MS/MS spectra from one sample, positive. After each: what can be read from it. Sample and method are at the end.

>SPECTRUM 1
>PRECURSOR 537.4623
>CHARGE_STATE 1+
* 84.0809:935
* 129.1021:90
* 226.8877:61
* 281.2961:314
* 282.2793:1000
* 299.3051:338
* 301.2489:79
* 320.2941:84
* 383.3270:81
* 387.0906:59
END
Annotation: Ion formula probably C32H61N2O4+. (p = 0.58). Retention 513 s.
Fragment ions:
  84.0809 C5H10N+
  129.1021 C6H13N2O+
  281.2961 C18H37N2+
  282.2793 C18H36NO+
  299.3051 C18H39N2O+
  301.2489 C16H33N2O3+
  320.2941 C21H38NO+
  383.3270 C22H43N2O3+

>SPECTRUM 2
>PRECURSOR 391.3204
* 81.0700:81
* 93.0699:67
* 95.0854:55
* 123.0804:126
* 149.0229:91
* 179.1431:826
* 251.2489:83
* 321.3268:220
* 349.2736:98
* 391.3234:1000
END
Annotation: Ion formula probably C25H43O3+. (p = 0.70). Retention 515 s.
Fragment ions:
  81.0700 C6H9+
  93.0699 C7H9+
  95.0854 C7H11+
  123.0804 C8H11O+
  179.1431 C12H19O+
  349.2736 C22H37O3+ (C3H6 lost)
  391.3234 C25H43O3+ precursor
Ranked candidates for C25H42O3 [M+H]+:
  11% CCCCCc1oc(C=CCCCCCCCCCCCC(=O)O)c(C)c1C (in silico)
  89% something else

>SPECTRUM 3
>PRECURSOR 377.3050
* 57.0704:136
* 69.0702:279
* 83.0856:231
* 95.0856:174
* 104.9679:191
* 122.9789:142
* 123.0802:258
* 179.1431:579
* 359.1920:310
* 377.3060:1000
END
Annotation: Ion formula probably C24H41O3+. (p = 0.54). Retention 518 s.
Fragment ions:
  57.0704 C4H9+
  69.0702 C5H9+
  83.0856 C6H11+
  95.0856 C7H11+
  123.0802 C8H11O+
  179.1431 C12H19O+
  377.3060 C24H41O3+ precursor

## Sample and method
Source given for the study: environmental samples
MS platform: Q Exactive
Method: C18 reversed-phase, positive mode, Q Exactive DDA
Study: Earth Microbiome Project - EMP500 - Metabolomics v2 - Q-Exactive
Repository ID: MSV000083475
